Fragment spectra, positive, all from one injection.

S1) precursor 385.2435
103.0757 100 C5H11O2+
89.0602 81 C4H9O2+
133.0859 46 C6H13O3+
147.1014 26 C7H15O3+
123.0918 17
177.1123 7 C8H17O4+
104.0790 6
87.0446 5 C4H7O2+
134.0894 4
297.0453 4
90.0645 3
107.0717 3
124.0966 2
95.0870 2
148.1070 2
149.0722 2
Interpretation: Tentatively COCCOCCOCCOCCOCCOCCOCCOCCO or a related isomer (C17H36O9, [M+H]+). It comes off at 7.3 min.
Possible structures for C17H36O9 [M+H]+ (probability): COCCOCCOCCOCCOCCOCCOCCOCCO, p=0.39; not listed, p=0.61

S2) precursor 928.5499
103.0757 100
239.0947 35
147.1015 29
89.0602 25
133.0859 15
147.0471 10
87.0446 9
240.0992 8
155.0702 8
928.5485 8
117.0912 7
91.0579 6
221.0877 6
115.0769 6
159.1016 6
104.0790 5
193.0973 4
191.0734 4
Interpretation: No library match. No formula scored well. Low-mass fragments fit 117.0912 C6H13O2+, 103.0757 C5H11O2+, 89.0602 C4H9O2+, 87.0446 C4H7O2+. Commonly read as 89.0602 (polyethylene glycol unit), though other structures fit. It comes off at 7.4 min.

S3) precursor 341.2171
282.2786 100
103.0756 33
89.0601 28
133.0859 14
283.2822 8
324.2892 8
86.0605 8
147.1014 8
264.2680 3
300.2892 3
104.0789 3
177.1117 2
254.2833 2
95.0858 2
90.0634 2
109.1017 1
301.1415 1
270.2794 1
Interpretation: Composition C15H33O8+; not identified further. Some main peaks are unassigned, so the spectrum may be mixed. It comes off at 7.4 min.

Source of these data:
Species: Homo sapiens
Instrument: Q Exactive
Preparation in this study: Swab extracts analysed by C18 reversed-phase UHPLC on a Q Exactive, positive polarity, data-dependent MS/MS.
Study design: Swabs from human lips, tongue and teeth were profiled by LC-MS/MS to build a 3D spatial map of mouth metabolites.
Material: mouth swab
Method: C18 RP-UHPLC, Q Exactive, positive mode
Title: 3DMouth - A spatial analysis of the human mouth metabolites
Tags: Human, Swab, Mouth, Teeth
